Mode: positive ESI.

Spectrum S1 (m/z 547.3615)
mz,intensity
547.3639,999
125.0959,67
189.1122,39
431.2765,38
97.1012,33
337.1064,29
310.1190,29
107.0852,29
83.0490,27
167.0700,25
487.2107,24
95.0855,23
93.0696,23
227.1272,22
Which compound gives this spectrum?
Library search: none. No formula scored well. By mass alone: 167.0700 C9H11O3+, 125.0959 C8H13O+, 107.0852 C8H11+, 97.1012 C7H13+, 95.0855 C7H11+, 93.0696 C7H9+, 83.0490 C5H7O+. Retention 5.7 min.

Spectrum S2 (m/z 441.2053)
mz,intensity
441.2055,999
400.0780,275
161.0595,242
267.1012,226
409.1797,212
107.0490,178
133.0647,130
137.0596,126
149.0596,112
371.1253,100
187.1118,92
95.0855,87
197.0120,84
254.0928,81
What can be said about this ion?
Probably not a sample metabolite as such: calcium adduct ion, CaC17H39NO7S+. Retention 6.1 min.

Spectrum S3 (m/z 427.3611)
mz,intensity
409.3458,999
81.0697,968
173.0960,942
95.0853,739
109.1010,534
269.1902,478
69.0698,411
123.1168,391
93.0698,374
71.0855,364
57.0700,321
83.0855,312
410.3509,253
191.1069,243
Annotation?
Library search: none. No formula scored well. By mass alone: 123.1168 C9H15+, 109.1010 C8H13+, 95.0853 C7H11+, 93.0698 C7H9+, 83.0855 C6H11+, 81.0697 C6H9+, 71.0855 C5H11+, 69.0698 C5H9+, 57.0700 C4H9+. Retention 8.5 min.

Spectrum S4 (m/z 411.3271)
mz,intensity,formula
161.1322,999,C12H17+
147.1167,437,C11H15+
81.0699,400,C6H9+
95.0854,361,C7H11+
191.1787,318,C14H23+
121.1012,275,C9H13+
109.1010,250,C8H13+
69.0701,223,C5H9+
135.1168,199,C10H15+
123.1167,180,C9H15+
107.0855,174,C8H11+
133.1008,171,C10H13+
203.1793,162,C15H23+
119.0856,159,C9H11+
Identity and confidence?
Tentative composition C28H43O2+. Retention 8.6 min.

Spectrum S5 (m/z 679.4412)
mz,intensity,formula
679.4370,999,C36H64NaO10+ precursor
423.1978,103,C20H32NaO8+
505.3492,102,C28H50NaO6+
491.3333,96,C27H48NaO6+
197.0782,76,C8H14NaO4+
211.0938,72,C9H16NaO4+
83.0855,37,C6H11+
227.1270,36,C12H19O4+
125.0960,32,C8H13O+
213.1116,31,C11H17O4+
97.1011,25,C7H13+
175.0959,24,C8H15O4+
189.1112,22,C9H17O4+
492.3384,21,
What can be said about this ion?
Tentative composition C36H64NaO10+. Retention 8.9 min.

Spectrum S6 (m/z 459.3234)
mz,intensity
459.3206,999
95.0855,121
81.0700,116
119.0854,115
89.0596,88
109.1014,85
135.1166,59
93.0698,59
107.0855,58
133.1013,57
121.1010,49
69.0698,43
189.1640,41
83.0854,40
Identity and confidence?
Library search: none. No formula scored well. By mass alone: 135.1166 C10H15+, 133.1013 C10H13+, 121.1010 C9H13+, 119.0854 C9H11+, 109.1014 C8H13+, 107.0855 C8H11+, 95.0855 C7H11+, 93.0698 C7H9+, 89.0596 C4H9O2+, 83.0854 C6H11+, 81.0700 C6H9+, 69.0698 C5H9+. Commonly read as 89.0596 (polyethylene glycol unit), though other structures fit. Retention 8.9 min.

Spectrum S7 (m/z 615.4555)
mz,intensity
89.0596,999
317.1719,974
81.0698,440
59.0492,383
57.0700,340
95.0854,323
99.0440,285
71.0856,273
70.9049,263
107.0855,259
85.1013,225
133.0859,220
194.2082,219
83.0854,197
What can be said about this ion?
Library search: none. No formula scored well. By mass alone: 133.0859 C6H13O3+, 107.0855 C8H11+, 99.0440 C5H7O2+, 95.0854 C7H11+, 89.0596 C4H9O2+, 85.1013 C6H13+, 83.0854 C6H11+, 81.0698 C6H9+, 71.0856 C5H11+, 59.0492 C3H7O+, 57.0700 C4H9+. Commonly read as 133.0859 (polyethylene glycol unit), 89.0596 (polyethylene glycol unit), though other structures fit. Retention 9.0 min.

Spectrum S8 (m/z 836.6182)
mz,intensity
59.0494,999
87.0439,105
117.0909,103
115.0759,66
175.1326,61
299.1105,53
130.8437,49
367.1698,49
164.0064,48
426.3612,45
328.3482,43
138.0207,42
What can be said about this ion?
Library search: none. No formula scored well. By mass alone: 117.0909 C6H13O2+, 87.0439 C4H7O2+, 59.0494 C3H7O+. Retention 10.4 min.

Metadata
Mass spectrometer: Q Exactive
Study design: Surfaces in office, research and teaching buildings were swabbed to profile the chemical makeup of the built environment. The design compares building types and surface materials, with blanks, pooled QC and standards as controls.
Run type: blank
Method: C18 positive ESI Q Exactive Plus
Project: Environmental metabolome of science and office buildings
